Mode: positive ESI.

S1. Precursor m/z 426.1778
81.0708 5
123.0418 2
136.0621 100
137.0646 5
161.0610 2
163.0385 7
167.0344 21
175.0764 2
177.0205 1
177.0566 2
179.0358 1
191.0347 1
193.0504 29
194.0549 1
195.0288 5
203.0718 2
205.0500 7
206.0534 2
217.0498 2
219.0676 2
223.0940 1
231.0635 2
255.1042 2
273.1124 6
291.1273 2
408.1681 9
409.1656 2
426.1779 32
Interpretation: Likely formula C21H23N5O5 ([M+H]+, ion C21H24N5O5+). (p = 0.85). Elutes at 3.3 min.
Possible structures for C21H23N5O5 [M+H]+ (probability): 0.17 CC1CCCC(n2cnc3c(N)ncnc32)CC(=O)c2c(O)cc(O)cc2CC(=O)O1 (in silico); 0.83 something else

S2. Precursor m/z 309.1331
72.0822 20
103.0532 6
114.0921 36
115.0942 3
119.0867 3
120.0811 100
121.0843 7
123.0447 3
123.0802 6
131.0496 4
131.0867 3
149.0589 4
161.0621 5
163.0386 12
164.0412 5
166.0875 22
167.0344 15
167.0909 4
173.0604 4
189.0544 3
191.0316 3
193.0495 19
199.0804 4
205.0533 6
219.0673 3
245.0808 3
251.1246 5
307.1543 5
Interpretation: By mass alone: 120.0811 C8H10N+, 72.0822 C4H10N+. Elutes at 3.3 min.

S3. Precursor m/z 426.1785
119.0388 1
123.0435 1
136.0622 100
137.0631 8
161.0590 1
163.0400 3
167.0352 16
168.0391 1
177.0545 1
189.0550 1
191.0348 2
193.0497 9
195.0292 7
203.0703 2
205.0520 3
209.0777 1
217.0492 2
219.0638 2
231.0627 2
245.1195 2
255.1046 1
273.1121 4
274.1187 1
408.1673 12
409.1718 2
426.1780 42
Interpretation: Mass differences fit H2O to 408.1673. Likely formula C21H23N5O5 ([M+H]+, ion C21H24N5O5+). (p = 0.85). Elutes at 3.3 min.
Possible structures for C21H23N5O5 [M+H]+ (probability): 0.17 CC1CCCC(n2cnc3c(N)ncnc32)CC(=O)c2c(O)cc(O)cc2CC(=O)O1 (in silico); 0.83 something else

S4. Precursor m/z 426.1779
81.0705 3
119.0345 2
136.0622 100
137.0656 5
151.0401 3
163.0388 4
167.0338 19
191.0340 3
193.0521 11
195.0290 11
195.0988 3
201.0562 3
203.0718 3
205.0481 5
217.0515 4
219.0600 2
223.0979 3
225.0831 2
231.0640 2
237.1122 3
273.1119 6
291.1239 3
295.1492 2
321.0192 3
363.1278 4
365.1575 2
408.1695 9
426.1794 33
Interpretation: Likely formula C21H23N5O5 ([M+H]+, ion C21H24N5O5+). (p = 0.84). Elutes at 3.3 min.
Possible structures for C21H23N5O5 [M+H]+ (probability): 0.17 CC1CCCC(n2cnc3c(N)ncnc32)CC(=O)c2c(O)cc(O)cc2CC(=O)O1 (in silico); 0.83 something else

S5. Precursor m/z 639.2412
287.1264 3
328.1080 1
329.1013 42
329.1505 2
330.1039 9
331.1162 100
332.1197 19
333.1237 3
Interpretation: Tentatively CC1CCCC(O)CC(=O)Cc2cc(O)cc(O)c2C(=O)O1 or a related isomer (C16H20O6, [2M+Na]+). Class: Macrolides and analogues. Another ion of the same compound would help confirm this. (p = 0.62). Elutes at 3.4 min.

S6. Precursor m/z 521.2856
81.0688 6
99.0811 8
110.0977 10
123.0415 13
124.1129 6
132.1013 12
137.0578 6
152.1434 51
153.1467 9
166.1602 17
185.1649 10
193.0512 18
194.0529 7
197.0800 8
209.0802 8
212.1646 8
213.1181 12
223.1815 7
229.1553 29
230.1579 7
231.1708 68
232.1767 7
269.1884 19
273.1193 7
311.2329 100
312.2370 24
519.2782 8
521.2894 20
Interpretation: By mass alone: 166.1602 C11H20N+, 124.1129 C8H14N+, 110.0977 C7H12N+. Elutes at 3.5 min.

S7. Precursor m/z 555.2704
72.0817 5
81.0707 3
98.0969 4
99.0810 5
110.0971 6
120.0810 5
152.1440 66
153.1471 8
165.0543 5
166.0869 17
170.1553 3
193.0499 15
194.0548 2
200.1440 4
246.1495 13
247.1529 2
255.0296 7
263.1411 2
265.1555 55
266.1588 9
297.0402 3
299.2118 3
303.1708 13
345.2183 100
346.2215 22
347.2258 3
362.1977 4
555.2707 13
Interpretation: By mass alone: 152.1440 C10H18N+, 110.0971 C7H12N+, 72.0817 C4H10N+. Elutes at 3.5 min.

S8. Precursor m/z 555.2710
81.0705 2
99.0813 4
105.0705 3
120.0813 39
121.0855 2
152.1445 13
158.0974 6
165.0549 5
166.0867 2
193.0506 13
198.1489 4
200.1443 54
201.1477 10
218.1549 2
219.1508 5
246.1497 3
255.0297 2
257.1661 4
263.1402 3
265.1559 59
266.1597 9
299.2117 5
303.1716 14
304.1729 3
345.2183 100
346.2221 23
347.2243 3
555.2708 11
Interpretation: By mass alone: 158.0974 C11H12N+, 152.1445 C10H18N+, 120.0813 C8H10N+. Elutes at 3.6 min.

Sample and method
Organism or sample type: Eucasphaeria capensis
Mass spectrometer: impact HD
Preparation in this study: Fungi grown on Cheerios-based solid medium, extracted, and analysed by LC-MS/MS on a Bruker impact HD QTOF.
Material: fungal culture extract
Medium: Cheerios-based medium
Project: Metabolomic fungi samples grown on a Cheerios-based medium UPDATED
Tags: Metabolomic, fungi, Microbes, Cheerios
